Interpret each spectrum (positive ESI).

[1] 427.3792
67.0587	2
95.0905	3
97.0626	4
107.0863	3
121.0984	7
121.1043	7
139.1149	23
147.1183	6	C11H15+
149.0997	5
185.1166	100	C10H17O3+
185.1368	3
203.1273	9	C10H19O4+
297.2398	13	C18H33O3+
315.2477	27
427.3788	92	C26H51O4+ precursor
Annotation: Ion C26H51O4+, likely [M+H]+ of C26H50O4; structure open. Likely class: Fatty Acyls. A better scan would help confirm this. It comes off at 5.5 min.
Structure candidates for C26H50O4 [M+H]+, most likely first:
bis (2ethylhexyl) sebacate, CCCCC(CC)COC(=O)CCCCCCCCC(=O)OCC(CC)CCCC, p=0.06
Dioctyl sebacate, CCCCCCCCOC(=O)CCCCCCCCC(=O)OCCCCCCCC, p=0.05
other, p=0.89

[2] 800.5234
146.9799	1
149.0247	1	C8H5O3+
184.0743	2
391.2825	2
392.2889	3
393.2960	2	C22H42NaO4+
595.4643	2
599.4911	1
599.5231	1
615.5262	3
617.4574	13
740.5209	2
741.4514	11	C41H67NaO8P+ (C3H9N lost)
800.5216	100	C44H76NNaO8P+ precursor
Annotation: Ion C44H76NNaO8P+, likely [M+Na]+ of C44H76NO8P; structure open. Likely class: Glycerophospholipids. A better scan would help confirm this. It comes off at 5.5 min.

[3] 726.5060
146.9789	2
184.0731	2
335.2224	1
336.1252	2
413.2616	1
414.2708	2	C20H42NNaO4P+
521.4452	2
543.4326	10
543.4865	1
628.5296	1	C38H71NNaO4+ (H3PO4 lost)
667.3751	1
667.4335	13	C35H65NaO8P+ (C3H9N lost)
667.4869	1
723.2130	1
726.5033	100	C38H74NNaO8P+ precursor
Annotation: Likely the lipid PC 30:1 (C38H74NO8P, [M+Na]+). A better scan would help confirm this. It comes off at 5.5 min.

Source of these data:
Organism or sample type: Mus musculus
Study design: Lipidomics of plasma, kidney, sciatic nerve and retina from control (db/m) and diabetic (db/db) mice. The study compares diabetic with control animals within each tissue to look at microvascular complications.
Genotype: db/db
Enos background: +/+
Material: retina
Health: diabetic
Title: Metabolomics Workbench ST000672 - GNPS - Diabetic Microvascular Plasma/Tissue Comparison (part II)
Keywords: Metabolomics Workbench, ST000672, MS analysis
